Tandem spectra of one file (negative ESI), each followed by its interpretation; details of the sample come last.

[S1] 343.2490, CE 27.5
59.014 [108] (C2H3O2-), 99.081 [142] (C6H11O-), 115.076 [131] (C6H11O2-), 129.092 [138] (C7H13O2-), 141.092 [116] (C8H13O2-), 146.038 [121], 151.113 [155] (C10H15O-), 171.103 [320] (C9H15O3-)
175.077 [243] (C11H11O2-), 193.123 [250], 225.150 [325] (C13H21O3-), 243.160 [140] (C13H23O4-), 289.181 [189], 343.249 [1000] (C19H35O5- precursor)
-> Ion C19H35O5-, likely [M-H]- of C19H36O5; structure open. Confidence 0.82.

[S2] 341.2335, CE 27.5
59.014 [550] (C2H3O2-), 71.014 [73] (C3H3O2-), 101.025 [72] (C4H5O3-), 121.030 [88] (C7H5O2-), 125.061 [93] (C7H9O2-), 143.071 [275] (C7H11O3-), 153.129 [318] (C10H17O-), 197.118 [195] (C11H17O3-)
211.134 [59] (C12H19O3-), 215.129 [895] (C11H19O4-), 287.165 [106], 291.196 [401] (C18H27O3- loss of CH6O2), 305.176 [285], 309.208 [1000] (C18H29O4- loss of CH4O)
-> Ion C19H33O5-, likely [M-H]- of C19H34O5; structure open. Confidence 0.74.

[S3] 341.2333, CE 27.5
59.014 [28] (C2H3O2-), 69.035 [33] (C4H5O-), 83.050 [26] (C5H7O-), 95.050 [12] (C6H7O-), 97.066 [163] (C6H9O-), 125.097 [23] (C8H13O-), 171.103 [121] (C9H15O3-), 189.055 [10]
193.123 [234] (C12H17O2-), 211.134 [33] (C12H19O3-), 221.118 [11], 225.150 [290] (C13H21O3-), 243.160 [100] (C13H23O4- loss of C6H10O), 341.234 [1000] (C19H33O5- precursor)
-> A weak lead: FA 18:2;O3 methyl ester, C19H34O5, [M-H]-. Confidence 0.57.

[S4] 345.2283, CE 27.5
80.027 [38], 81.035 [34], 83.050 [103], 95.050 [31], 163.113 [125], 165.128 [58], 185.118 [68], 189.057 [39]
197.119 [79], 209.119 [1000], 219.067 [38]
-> The ion is C18H33O6-. Much of the strong signal is not assigned to this ion.

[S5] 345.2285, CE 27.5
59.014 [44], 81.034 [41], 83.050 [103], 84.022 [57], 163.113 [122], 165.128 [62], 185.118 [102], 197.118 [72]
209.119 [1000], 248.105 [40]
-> The ion is C18H33O6-. Much of the strong signal is not assigned to this ion.

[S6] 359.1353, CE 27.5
59.014 [1000] (C2H3O2-), 71.014 [43] (C3H3O2-), 119.050 [43] (C8H7O-), 137.061 [617] (C8H9O2-), 161.046 [74] (C6H9O5-)
-> Likely OCCc1ccc(OC2OC(CO)C(O)C(O)C2O)cc1 or a close isomer (C14H20O7, [M+CH3COO]-). Class: Organooxygen compounds. Confidence 0.79.
Ranked candidates for C14H20O7 [M+CH3COO]-: OCCc1ccc(OC2OC(CO)C(O)C(O)C2O)cc1, p=0.79; not listed, p=0.21

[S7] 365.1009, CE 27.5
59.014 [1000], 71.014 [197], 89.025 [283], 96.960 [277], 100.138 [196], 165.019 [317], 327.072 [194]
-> Tentative formulas, best first: C13H21N2O8S- (78% of fragment height). Fragments with one fitting formula: 89.025 C3H5O3-, 71.014 C3H3O2-, 59.014 C2H3O2-. Possible markers: 89.025 (lactate).

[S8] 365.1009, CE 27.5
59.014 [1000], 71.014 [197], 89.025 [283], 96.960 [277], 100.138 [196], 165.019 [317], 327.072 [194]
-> Tentative formulas, best first: C13H21N2O8S- (78% of fragment height). Fragments with one fitting formula: 89.025 C3H5O3-, 71.014 C3H3O2-, 59.014 C2H3O2-. Possible markers: 89.025 (lactate).

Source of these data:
Study organism: Cycas revoluta
Mass spectrometer: Q Exactive
Dataset: Reference metabolome of Cycas revoluta, several tissues, redundant spectra removed
